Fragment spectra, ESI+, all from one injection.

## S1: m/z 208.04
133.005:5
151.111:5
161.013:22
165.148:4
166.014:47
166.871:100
Reads as inorganic or metal-containing ion. This scan alone may not settle the call. Estimated probability 0.70. Retention time: 18.8 min.

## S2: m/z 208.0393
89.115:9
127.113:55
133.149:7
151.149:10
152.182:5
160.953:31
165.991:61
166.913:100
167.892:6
Reads as inorganic or metal-containing ion. This scan alone may not settle the call. Estimated probability 0.78. Retention time: 18.9 min.

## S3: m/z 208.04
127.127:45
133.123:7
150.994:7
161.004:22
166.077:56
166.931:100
Reads as inorganic or metal-containing ion. This scan alone may not settle the call. Estimated probability 0.75. Retention time: 18.9 min.

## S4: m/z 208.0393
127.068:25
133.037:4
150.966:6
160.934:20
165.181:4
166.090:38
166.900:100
Reads as inorganic or metal-containing ion. This scan alone may not settle the call. Estimated probability 0.72. Retention time: 18.9 min.

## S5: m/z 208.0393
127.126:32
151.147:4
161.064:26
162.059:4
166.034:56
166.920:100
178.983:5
Reads as inorganic or metal-containing ion. This scan alone may not settle the call. Estimated probability 0.78. Retention time: 18.9 min.

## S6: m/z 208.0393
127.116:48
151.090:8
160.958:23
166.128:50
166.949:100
Reads as inorganic or metal-containing ion. This scan alone may not settle the call. Estimated probability 0.78. Retention time: 18.9 min.

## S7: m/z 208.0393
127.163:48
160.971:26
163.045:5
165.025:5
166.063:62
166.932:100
Reads as inorganic or metal-containing ion. This scan alone may not settle the call. Estimated probability 0.75. Retention time: 19.0 min.

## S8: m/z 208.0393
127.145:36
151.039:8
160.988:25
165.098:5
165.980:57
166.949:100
Reads as inorganic or metal-containing ion. Estimated probability 0.80. Retention time: 19.0 min.

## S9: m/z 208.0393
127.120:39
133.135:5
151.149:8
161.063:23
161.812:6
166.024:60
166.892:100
Reads as inorganic or metal-containing ion. This scan alone may not settle the call. Estimated probability 0.78. Retention time: 19.0 min.

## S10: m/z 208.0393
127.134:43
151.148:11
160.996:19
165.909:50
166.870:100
Reads as inorganic or metal-containing ion. This scan alone may not settle the call. Estimated probability 0.78. Retention time: 19.0 min.

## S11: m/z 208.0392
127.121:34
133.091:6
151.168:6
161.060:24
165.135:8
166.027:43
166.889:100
Reads as inorganic or metal-containing ion. This scan alone may not settle the call. Estimated probability 0.75. Retention time: 19.0 min.

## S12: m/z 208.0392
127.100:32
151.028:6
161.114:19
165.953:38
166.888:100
Reads as inorganic or metal-containing ion. This scan alone may not settle the call. Estimated probability 0.78. Retention time: 19.1 min.

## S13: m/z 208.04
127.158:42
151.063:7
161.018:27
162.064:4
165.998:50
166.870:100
Reads as inorganic or metal-containing ion. This scan alone may not settle the call. Estimated probability 0.78. Retention time: 19.1 min.

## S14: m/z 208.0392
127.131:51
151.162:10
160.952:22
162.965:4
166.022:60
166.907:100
Reads as inorganic or metal-containing ion. This scan alone may not settle the call. Estimated probability 0.78. Retention time: 19.1 min.

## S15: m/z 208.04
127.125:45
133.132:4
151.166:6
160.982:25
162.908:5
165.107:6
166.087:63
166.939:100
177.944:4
Reads as inorganic or metal-containing ion. This scan alone may not settle the call. Estimated probability 0.76. Retention time: 19.1 min.

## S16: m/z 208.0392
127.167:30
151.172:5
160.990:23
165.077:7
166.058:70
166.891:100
Reads as inorganic or metal-containing ion. This scan alone may not settle the call. Estimated probability 0.77. Retention time: 19.1 min.

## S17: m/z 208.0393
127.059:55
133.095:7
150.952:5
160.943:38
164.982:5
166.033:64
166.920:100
Reads as inorganic or metal-containing ion. This scan alone may not settle the call. Estimated probability 0.78. Retention time: 19.2 min.

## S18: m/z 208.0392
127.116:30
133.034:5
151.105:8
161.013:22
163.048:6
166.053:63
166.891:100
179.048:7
Reads as inorganic or metal-containing ion. This scan alone may not settle the call. Estimated probability 0.73. Retention time: 19.2 min.

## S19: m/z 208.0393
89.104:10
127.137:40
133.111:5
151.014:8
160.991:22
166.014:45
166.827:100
Reads as inorganic or metal-containing ion. This scan alone may not settle the call. Estimated probability 0.78. Retention time: 19.2 min.

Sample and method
Species: Thalassiosira pseudonana
MS platform: Thermo Scientific LTQ FT Ultra
Method: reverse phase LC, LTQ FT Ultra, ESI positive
Extract: 90:10 water:acetonitrile
Title: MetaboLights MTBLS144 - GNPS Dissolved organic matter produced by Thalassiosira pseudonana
